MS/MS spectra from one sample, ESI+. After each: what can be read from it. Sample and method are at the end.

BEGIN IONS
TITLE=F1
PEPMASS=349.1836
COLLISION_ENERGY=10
145.1012 2 C11H13+
159.1169 1 C12H15+
173.0962 1 C12H13O+
191.1068 1 C12H15O2+
331.1908 1
349.1833 100 C14H30NaO8+ (precursor)
END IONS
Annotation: Tentatively heptaethylene glycol, OCCOCCOCCOCCOCCOCCOCCO (C14H30O8, [M+Na]+). This ion alone may not settle the call. Confidence 0.58.

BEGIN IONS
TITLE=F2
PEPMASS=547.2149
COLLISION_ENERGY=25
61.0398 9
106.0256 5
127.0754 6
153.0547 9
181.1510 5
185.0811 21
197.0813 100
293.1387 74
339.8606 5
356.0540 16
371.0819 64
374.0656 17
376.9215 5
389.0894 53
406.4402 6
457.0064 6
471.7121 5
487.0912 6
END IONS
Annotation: By mass alone: 153.0547 C8H9O3+, 127.0754 C7H11O2+. No confident formula. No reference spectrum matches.

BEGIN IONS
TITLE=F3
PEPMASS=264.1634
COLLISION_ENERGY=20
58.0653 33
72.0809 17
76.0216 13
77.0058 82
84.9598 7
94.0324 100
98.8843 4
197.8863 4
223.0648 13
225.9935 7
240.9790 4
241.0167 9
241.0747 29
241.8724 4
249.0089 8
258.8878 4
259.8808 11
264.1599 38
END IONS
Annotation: By mass alone: 72.0809 C4H10N+, 58.0653 C3H8N+. Formula candidates: C12H26NO3S+ (46% of fragment height). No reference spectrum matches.

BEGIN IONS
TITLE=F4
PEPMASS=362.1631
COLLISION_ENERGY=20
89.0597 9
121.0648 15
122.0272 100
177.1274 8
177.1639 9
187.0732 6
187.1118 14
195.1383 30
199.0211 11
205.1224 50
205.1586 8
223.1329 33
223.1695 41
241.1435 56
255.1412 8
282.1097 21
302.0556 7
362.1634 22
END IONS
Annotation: Formula candidates: C16H28NO6S+ (83% of fragment height). Under C16H28NO6S+: main product ions: 255.1412 C14H23O2S+, 241.1435 C13H21O4+, 223.1695 C14H23O2+, 223.1329 C13H19O3+, 205.1586 C14H21O+, 205.1224 C13H17O2+, 199.0211 C12H7OS+, 195.1383 C12H19O2+, 187.1118 C13H15O+, 177.1639 C13H21+, 177.1274 C12H17O+, 122.0272 C3H8NO2S+, 121.0648 C8H9O+, 89.0597 C4H9O2+. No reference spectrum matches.

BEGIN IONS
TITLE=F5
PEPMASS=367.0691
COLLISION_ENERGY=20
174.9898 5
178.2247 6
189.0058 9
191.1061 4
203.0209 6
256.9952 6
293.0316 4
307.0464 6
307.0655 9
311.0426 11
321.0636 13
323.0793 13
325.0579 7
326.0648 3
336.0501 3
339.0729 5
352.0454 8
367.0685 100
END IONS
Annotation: Neutral losses: C2H2O to 325.0579, CO2 to 323.0793, CH2O2 to 321.0636. No confident formula. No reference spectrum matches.

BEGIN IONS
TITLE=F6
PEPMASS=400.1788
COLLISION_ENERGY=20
102.0915 5 C5H12NO+
105.8592 4
126.0222 100 C2H8NO3S+
137.0596 7 C8H9O2+
163.0756 9 C10H11O2+
177.0912 29 C11H13O2+
189.0914 6 C12H13O2+
204.8867 4
224.1340 5
257.1536 11 C17H21O2+
264.1261 18 C11H22NO4S+
266.9225 4
275.1643 41 C17H23O3+
320.1863 12 C18H26NO4+ (CH4O2S lost)
339.0017 4
355.6671 4
377.1621 5
400.1762 10 C19H30NO6S+ (precursor)
END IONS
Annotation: Ion C19H30NO6S+, likely [M+H]+ of C19H29NO6S; structure open. Confidence 0.81.
Structure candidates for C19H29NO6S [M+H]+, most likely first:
Cc1cc(O)cc2c1OC(C)(CCCC(C)C(=O)NCCS(=O)(=O)O)CC2 (in silico) 0.17
none of these 0.83

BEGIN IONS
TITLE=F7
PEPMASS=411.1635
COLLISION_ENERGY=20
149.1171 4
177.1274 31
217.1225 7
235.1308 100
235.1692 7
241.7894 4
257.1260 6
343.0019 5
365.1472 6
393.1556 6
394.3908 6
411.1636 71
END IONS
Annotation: Neutral losses: C6H8O6 to 235.1308. No confident formula. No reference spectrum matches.

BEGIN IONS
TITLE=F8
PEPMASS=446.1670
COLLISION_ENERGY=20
52.0121 2
71.9023 1
76.9025 1
95.9438 2
99.9215 1
149.1590 1
178.8844 2
235.0970 100 C13H15O4+
241.9267 2
253.1076 14 C13H17O5+
262.8575 2
301.6916 2
309.9358 2
393.3984 2
422.9918 5
423.3144 2
436.1624 2
END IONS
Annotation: Ion C19H28NO11+, likely [M+NH4]+ of C19H24O11; structure open. This scan alone may not settle the call. Confidence 0.77.

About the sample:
Organism listed for the study: Homo sapiens
Study: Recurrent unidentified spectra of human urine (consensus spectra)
